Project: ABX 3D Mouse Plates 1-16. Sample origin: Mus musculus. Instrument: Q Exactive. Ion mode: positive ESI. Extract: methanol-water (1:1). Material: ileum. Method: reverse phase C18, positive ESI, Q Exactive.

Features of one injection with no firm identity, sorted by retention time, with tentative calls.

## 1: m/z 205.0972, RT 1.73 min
66.047,55
76.039,67 [C2H6NO2+ (C9H7N lost)]
84.044,289 [C4H6NO+ (C7H7NO lost)]
90.869,60
118.065,91 [C8H8N+ (C3H5NO2 lost)]
120.081,563 [C8H10N+ (C3H3NO2 lost)]
122.958,77
129.102,77
146.060,710 [C9H8NO+ (C2H5NO lost)]
149.133,71
187.072,74
188.071,999 [C11H10NO2+ (NH3 lost)]
What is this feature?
Tentatively 2-(1H-indol-3-ylmethylamino)acetic acid, O=C(O)CNCc1c[nH]c2ccccc12 or a related isomer (C11H12N2O2, [M+H]+). Class: Indoles and derivatives.
Possible structures for C11H12N2O2 [M+H]+ (probability): Tryptophan, NC(Cc1c[nH]c2ccccc12)C(=O)O, p=0.30 | 2-(1H-indol-3-ylmethylamino)acetic acid, O=C(O)CNCc1c[nH]c2ccccc12, p=0.07 | other, p=0.63

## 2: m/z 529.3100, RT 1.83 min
70.065,999 [C4H8N+]
72.081,323 [C4H10N+]
86.097,359 [C5H12N+]
129.102,77
141.920,71
169.134,287 [C9H17N2O+]
197.129,104 [C10H17N2O2+]
203.240,68
272.160,409 [C12H22N3O4+]
287.936,75
304.017,75
401.217,166
529.308,144 [C22H41N8O7+ precursor]
Which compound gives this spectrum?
Ion C22H41N8O7+, likely [M+H]+ of C22H40N8O7; structure open. Class: Polypeptides. A better scan would help confirm this.
Possible structures for C22H40N8O7 [M+H]+ (probability): N=C(N)NCCCC(NC(=O)C(CCC(=O)O)NC(=O)C1CCCN1)C(=O)NC(CCCCN)C(=O)O (in silico), p=0.06 | N=C(N)NCCCC(N)C(=O)N1CCCC1C(=O)NC(CCC(=O)O)C(=O)NC(CCCCN)C(=O)O (in silico), p=0.03 | N=C(N)NCCCC(NC(=O)C(CCC(=O)O)NC(=O)C1CCCN1C(=O)C(N)CCCCN)C(=O)O (in silico), p=0.03 | other, p=0.88

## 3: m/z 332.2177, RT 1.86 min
56.050,37
70.065,107 [C4H8N+]
72.081,205 [C4H10N+]
74.060,84 [C3H8NO+]
84.045,69 [C4H6NO+]
84.081,116 [C5H10N+]
86.096,253 [C5H12N+]
101.071,162 [C4H9N2O+]
120.081,62 [C8H10N+]
128.107,75 [C7H14NO+]
129.102,129
173.129,999 [C8H17N2O2+ (C7H13NO3 lost)]
187.144,141 [C9H19N2O2+ (C6H11NO3 lost)]
201.123,230 [C9H17N2O3+ (C6H13NO2 lost)]
Best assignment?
Ion C15H30N3O5+, likely [M+H]+ of C15H29N3O5; structure open.
Possible structures for C15H29N3O5 [M+H]+ (probability): Thr-Val-Leu, CC(C)CC(NC(=O)C(NC(=O)C(N)C(C)O)C(C)C)C(=O)O, p=0.20 | Thr-Val-Ile, CCC(C)C(NC(=O)C(NC(=O)C(N)C(C)O)C(C)C)C(=O)O, p=0.14 | other, p=0.66
